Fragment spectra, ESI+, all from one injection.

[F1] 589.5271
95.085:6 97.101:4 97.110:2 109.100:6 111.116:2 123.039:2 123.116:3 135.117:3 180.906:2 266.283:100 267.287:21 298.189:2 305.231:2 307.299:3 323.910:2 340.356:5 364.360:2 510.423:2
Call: Candidate ion formulas, none certain: C37H69N2O3+ (60% of fragment height). Top candidate: [M+H]+ of C37H68N2O3. Assuming C37H69N2O3+: peaks explained: 340.356 C22H46NO+, 266.283 C18H36N+, 109.100 C8H13+, 95.085 C7H11+. Retention time: 62.0 min.

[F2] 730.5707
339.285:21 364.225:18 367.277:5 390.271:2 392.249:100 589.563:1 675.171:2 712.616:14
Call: Best ion formula, uncertain: C41H81NO7P+. Class: Glycerophospholipids. Retention time: 61.7 min.

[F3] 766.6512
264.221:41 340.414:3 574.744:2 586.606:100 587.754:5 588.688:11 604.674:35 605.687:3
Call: Likely formula C46H89NO8 ([M+H-H2O]+, ion C46H88NO7+). A better scan would help confirm this. Retention time: 60.9 min.
Annotated peaks: 604.674 C42H86N+ (C4H2O7 lost)

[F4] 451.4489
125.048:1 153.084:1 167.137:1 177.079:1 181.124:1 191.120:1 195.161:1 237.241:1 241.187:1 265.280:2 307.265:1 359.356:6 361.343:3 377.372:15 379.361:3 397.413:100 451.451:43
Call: Best ion formula, uncertain: C30H59O2+. Another ion of the same compound would help confirm this. Retention time: 61.0 min.

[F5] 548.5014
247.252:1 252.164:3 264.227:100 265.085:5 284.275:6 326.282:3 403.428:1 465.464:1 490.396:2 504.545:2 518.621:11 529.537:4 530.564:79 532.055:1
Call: Best ion formula, uncertain: C35H66NO3+. A better scan would help confirm this. Much of the strong signal is not assigned to this ion. Retention time: 61.9 min.

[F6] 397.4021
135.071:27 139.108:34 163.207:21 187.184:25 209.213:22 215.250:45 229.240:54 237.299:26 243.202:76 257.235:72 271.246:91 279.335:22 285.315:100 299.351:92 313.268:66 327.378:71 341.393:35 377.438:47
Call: Best ion formula, uncertain: C26H53O2+. Much of the strong signal is not assigned to this ion. Retention time: 61.1 min.

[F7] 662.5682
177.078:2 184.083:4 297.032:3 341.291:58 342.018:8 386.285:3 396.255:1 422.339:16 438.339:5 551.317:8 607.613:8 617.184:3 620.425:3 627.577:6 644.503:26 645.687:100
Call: Composition C41H76NO5+; not identified further. A better scan would help confirm this. Retention time: 61.8 min.

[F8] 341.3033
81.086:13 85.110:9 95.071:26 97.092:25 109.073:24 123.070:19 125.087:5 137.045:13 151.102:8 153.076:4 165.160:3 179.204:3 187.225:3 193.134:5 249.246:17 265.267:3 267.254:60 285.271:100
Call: Best ion formula, uncertain: C21H41O3+. A better scan would help confirm this. Much of the strong signal is not assigned to this ion. Retention time: 61.5 min.

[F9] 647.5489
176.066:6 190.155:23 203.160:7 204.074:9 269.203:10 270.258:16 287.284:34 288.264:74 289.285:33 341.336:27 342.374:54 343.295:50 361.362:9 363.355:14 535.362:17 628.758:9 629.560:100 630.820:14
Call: Best ion formula, uncertain: C41H73O5+. What was isolated is the M+2 isotope of that ion. Retention time: 61.5 min.

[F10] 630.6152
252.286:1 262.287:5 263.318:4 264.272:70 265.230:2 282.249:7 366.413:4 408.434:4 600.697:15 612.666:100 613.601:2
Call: Best ion formula, uncertain: C42H80NO2+. A better scan would help confirm this. Much of the strong signal is not assigned to this ion. Retention time: 60.8 min.

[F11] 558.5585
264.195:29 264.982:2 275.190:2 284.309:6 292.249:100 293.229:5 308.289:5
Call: Composition C38H72NO+; not identified further. A better scan would help confirm this. Retention time: 61.4 min.

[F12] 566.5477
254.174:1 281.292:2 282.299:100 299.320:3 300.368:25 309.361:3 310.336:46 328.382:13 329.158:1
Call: Composition C36H72NO3+; not identified further. A better scan would help confirm this. Much of the strong signal is not assigned to this ion. Retention time: 61.5 min.

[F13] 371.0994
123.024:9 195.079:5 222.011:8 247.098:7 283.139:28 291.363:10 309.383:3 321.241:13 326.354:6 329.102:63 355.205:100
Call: Likely siloxane background ion. A better scan would help confirm this. Retention time: 61.7 min.

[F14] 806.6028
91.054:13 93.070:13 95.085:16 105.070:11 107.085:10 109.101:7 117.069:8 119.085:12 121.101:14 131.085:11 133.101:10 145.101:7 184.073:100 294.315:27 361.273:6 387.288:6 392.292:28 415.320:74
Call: Best ion formula, uncertain: C47H85NO7P+. Retention time: 60.7 min.
Annotated peaks: 91.054 C7H7+; 93.070 C7H9+; 95.085 C7H11+; 105.070 C8H9+; 107.085 C8H11+; 109.101 C8H13+; 117.069 C9H9+; 119.085 C9H11+; 121.101 C9H13+; 131.085 C10H11+; 133.101 C10H13+; 145.101 C11H13+; 184.073 C5H15NO4P+; 294.315 C20H40N+; 361.273 C23H37O3+; 387.288 C25H39O3+; 415.320 C27H43O3+

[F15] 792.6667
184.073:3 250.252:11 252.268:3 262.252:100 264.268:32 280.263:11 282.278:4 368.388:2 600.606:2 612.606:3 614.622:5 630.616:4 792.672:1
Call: A weak lead: HexCer 42:2;O2, C48H91NO8, [M+H-H2O]+. Retention time: 61.6 min.
Annotated peaks: 250.252 C17H32N+; 262.252 C18H32N+; 264.268 C18H34N+; 280.263 C18H34NO+; 614.622 C42H80NO+ (C6H10O6 lost); 630.616 C42H80NO2+ (C6H10O5 lost); 792.672 precursor

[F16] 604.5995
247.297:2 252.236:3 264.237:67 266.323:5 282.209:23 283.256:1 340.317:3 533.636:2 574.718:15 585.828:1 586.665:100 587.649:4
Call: Composition C40H78NO2+; not identified further. A better scan would help confirm this. Much of the strong signal is not assigned to this ion. Retention time: 61.0 min.

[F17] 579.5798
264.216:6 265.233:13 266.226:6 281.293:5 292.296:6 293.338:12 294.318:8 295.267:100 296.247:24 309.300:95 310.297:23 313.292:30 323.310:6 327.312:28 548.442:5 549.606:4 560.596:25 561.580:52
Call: Composition C37H75N2O2+; not identified further. A better scan would help confirm this. Much of the strong signal is not assigned to this ion. Retention time: 61.5 min.

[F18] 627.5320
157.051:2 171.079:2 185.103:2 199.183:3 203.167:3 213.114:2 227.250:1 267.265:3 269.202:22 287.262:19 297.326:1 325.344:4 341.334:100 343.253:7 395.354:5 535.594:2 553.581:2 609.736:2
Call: Composition C41H71O4+; not identified further. A better scan would help confirm this. Much of the strong signal is not assigned to this ion. Retention time: 61.5 min.

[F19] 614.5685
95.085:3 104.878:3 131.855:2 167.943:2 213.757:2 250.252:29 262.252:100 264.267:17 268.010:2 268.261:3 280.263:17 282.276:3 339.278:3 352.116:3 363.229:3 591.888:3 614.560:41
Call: A weak lead: Cer 37:0;O4, C37H75NO5, [M+H]+. A better scan would help confirm this. Retention time: 60.7 min.
Annotated peaks: 250.252 C17H32N+; 262.252 C18H32N+; 264.267 C18H34N+; 280.263 C18H34NO+

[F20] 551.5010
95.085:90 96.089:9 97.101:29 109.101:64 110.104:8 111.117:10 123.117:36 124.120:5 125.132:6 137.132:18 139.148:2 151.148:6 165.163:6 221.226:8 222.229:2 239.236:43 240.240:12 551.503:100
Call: Composition C35H67O4+; not identified further. Class: Glycerolipids. Retention time: 60.7 min.
Annotated peaks: 95.085 C7H11+; 97.101 C7H13+; 109.101 C8H13+; 111.117 C8H15+; 123.117 C9H15+; 125.132 C9H17+; 137.132 C10H17+; 151.148 C11H19+; 165.163 C12H21+; 221.226 C16H29+; 239.236 C16H31O+; 551.503 precursor

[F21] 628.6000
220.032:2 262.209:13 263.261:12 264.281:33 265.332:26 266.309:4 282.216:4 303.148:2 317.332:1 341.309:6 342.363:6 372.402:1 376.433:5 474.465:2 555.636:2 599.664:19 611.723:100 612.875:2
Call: Composition C42H78NO2+; not identified further. A better scan would help confirm this. Much of the strong signal is not assigned to this ion. Retention time: 61.9 min.

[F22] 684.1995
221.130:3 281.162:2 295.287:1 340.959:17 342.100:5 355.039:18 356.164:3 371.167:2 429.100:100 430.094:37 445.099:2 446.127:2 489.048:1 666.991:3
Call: Likely siloxane background ion. A better scan would help confirm this. Retention time: 61.1 min.

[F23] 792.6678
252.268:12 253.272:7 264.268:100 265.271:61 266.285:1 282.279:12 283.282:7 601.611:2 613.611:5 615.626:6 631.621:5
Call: A weak lead: HexCer 42:2;O2, C48H91NO8, [M+H-H2O]+. Retention time: 60.8 min.
Annotated peaks: 252.268 C17H34N+; 264.268 C18H34N+; 282.279 C18H36NO+; 613.611 C39H81O4+ (C9H9NO3 lost)

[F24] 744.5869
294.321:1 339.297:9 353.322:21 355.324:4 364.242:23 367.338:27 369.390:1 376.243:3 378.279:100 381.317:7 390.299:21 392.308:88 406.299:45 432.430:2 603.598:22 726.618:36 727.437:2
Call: Best ion formula, uncertain: C42H83NO7P+. Retention time: 61.3 min.
Annotated peaks: 378.279 C26H36NO+; 390.299 C24H40NO3+

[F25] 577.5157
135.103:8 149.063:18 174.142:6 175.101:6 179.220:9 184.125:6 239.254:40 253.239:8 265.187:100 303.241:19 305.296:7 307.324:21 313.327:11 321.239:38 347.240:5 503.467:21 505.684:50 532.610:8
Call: Composition C37H69O4+; not identified further. A better scan would help confirm this. Retention time: 61.0 min.

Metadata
Source: Mus musculus
MS platform: LTQ Orbitrap Velos
Sample metadata: material: brain cortex; strain: C57BL/6J; method: LC-MS/MS lipidomics, positive mode, C18 150 mm; extract: MPLEx chloroform/methanol, lipid phase; treatment: mock (PBS); time: 2 days
Project: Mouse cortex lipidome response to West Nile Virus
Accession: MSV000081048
